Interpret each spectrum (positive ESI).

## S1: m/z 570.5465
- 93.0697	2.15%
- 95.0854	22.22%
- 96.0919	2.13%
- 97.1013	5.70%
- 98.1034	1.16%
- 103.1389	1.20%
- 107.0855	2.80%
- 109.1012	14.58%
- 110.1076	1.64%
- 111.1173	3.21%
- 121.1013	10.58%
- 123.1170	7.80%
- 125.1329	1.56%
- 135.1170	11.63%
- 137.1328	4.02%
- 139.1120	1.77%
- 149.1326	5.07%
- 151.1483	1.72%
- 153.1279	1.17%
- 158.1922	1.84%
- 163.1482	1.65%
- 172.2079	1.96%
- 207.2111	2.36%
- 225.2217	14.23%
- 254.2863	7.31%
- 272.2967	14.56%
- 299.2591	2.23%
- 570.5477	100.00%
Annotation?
By mass alone: 163.1482 C12H19+, 153.1279 C10H17O+, 151.1483 C11H19+, 149.1326 C11H17+, 139.1120 C9H15O+, 137.1328 C10H17+, 135.1170 C10H15+, 125.1329 C9H17+, 123.1170 C9H15+, 121.1013 C9H13+, 111.1173 C8H15+, 109.1012 C8H13+, 107.0855 C8H11+, 97.1013 C7H13+, 95.0854 C7H11+, 93.0697 C7H9+. Elutes at 22.5 min.

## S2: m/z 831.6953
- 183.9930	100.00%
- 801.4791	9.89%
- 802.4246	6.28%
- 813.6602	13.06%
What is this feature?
Likely formula C47H95N2O7P ([M+H]+, ion C47H96N2O7P+). This scan alone may not settle the call. Elutes at 22.6 min.
Peak formulas, by exact mass: 183.9930: C7H5O4P+•

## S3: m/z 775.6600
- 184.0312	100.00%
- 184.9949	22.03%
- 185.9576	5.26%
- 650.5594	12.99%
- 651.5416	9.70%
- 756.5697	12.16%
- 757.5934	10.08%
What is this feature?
A weak lead: PE-Cer 42:1;O2, C44H89N2O6P, [M+H]+. The selected precursor is its M+2 isotope peak. Elutes at 22.7 min.

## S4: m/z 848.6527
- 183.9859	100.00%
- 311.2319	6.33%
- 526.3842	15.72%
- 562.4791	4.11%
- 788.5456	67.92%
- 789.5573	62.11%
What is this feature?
Tentative composition C50H91NO7P+. This scan alone may not settle the call. Much of the strong signal is not assigned to this ion. Elutes at 22.8 min.

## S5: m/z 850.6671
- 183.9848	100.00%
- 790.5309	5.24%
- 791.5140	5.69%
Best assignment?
Tentative composition C50H93NO7P+. This scan alone may not settle the call. Much of the strong signal is not assigned to this ion. Elutes at 22.9 min.

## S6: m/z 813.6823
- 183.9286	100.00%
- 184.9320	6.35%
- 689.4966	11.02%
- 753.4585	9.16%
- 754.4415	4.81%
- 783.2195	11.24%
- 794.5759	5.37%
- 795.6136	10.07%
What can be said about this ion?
Tentative composition C47H94N2O6P+. This scan alone may not settle the call. Much of the strong signal is not assigned to this ion. Elutes at 22.9 min.

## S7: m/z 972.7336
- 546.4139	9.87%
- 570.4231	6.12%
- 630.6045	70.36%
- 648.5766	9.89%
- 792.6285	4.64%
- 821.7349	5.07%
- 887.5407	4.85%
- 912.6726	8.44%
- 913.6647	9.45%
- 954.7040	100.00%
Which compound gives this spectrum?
Likely the lipid Hex2Cer 42:2;O2 (C54H101NO13, [M+H]+). This scan alone may not settle the call. Elutes at 22.9 min.
Peak formulas, by exact mass: 954.7040: C54H98O13+•; 913.6647: C51H93O13+ (C3H9N lost); 648.5766: C37H78NO7+; 630.6045: C38H80NO5+; 570.4231: C28H60NO10+

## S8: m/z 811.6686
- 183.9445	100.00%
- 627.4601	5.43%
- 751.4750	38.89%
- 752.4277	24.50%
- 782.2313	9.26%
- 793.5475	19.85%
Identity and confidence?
Tentative composition C47H92N2O6P+. This scan alone may not settle the call. Much of the strong signal is not assigned to this ion. Elutes at 23.0 min.

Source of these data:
Instrument: LTQ Velos ETD
Run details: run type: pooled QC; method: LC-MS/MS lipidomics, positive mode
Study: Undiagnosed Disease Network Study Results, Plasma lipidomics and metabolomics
